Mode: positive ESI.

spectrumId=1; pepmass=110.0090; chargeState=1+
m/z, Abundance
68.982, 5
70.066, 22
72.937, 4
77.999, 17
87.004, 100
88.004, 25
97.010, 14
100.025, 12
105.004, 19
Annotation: Probably not a sample metabolite as such: magnesium adduct ion, MgC3H4NO2+. Retention 5.5 min.

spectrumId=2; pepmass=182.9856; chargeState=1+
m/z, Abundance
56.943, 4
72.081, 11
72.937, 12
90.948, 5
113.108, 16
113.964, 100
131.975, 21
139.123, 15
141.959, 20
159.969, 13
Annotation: Reads as inorganic or metal-containing ion. Retention 5.5 min.

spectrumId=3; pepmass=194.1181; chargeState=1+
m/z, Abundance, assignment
58.066, 18, C3H8N+
89.060, 16, 
93.070, 6, C7H9+
102.022, 3, 
107.049, 3, C7H7O+ (loss of C4H9NO)
107.086, 3, C8H11+ (loss of C3H5NO2)
112.006, 4, 
113.964, 4, 
119.951, 4, 
125.965, 3, 
126.972, 4, 
130.017, 12, 
131.951, 8, 
133.086, 5, 
135.044, 53, C8H7O2+ (loss of C3H9N)
135.117, 27, C10H15+ (loss of CHNO2)
136.048, 6, 
149.961, 8, 
172.978, 8, 
183.151, 3, 
190.990, 3, 
194.118, 100, C11H16NO2+ precursor
Annotation: Ion formula probably C11H16NO2+. Retention 5.5 min.
Structure candidates for C11H16NO2 [M]+, most likely first: (3-carboxyphenyl)methyl-trimethylazanium, C[N+](C)(C)Cc1cccc(C(=O)O)c1, p=0.38; (4-carboxyphenyl)methyl-trimethylazanium, C[N+](C)(C)Cc1ccc(C(=O)O)cc1, p=0.05; other, p=0.57

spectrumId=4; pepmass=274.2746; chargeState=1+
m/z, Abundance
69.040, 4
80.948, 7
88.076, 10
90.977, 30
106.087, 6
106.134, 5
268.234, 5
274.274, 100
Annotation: The ion is C16H36NO2+. Retention 5.6 min.

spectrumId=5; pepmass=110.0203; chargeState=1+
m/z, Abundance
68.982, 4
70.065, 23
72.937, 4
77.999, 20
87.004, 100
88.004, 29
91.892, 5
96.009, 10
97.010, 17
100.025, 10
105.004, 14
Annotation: Probably not a sample metabolite as such: magnesium adduct ion, MgC2H4N3O+. Retention 5.6 min.

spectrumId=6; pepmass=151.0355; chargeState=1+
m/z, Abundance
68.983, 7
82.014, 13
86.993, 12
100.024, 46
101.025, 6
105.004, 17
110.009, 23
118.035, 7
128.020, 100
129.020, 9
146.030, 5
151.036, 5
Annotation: Probably not a sample metabolite as such: magnesium adduct ion, MgC5H7N2O2+. Retention 5.6 min.

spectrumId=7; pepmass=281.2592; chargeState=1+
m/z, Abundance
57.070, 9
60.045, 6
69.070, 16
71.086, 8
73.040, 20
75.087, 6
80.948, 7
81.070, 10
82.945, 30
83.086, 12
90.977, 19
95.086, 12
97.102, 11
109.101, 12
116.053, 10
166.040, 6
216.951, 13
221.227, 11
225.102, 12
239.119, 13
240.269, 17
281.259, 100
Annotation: The ion is C17H33N2O+. Another ion of the same compound would help confirm this. Retention 5.6 min.

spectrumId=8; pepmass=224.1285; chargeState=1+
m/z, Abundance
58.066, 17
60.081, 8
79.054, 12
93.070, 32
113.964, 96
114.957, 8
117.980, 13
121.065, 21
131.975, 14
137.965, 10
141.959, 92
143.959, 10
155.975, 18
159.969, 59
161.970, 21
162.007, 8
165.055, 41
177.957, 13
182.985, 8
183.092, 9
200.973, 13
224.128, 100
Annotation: The ion is C12H18NO3+. This scan alone may not settle the call. Much of the strong signal is not assigned to this ion. Retention 5.6 min.

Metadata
Organism: Homo sapiens
Mass spectrometer: Q Exactive
Material: serum
Data set: U19 T1000 Serum Untargeted Metabolomics
Repository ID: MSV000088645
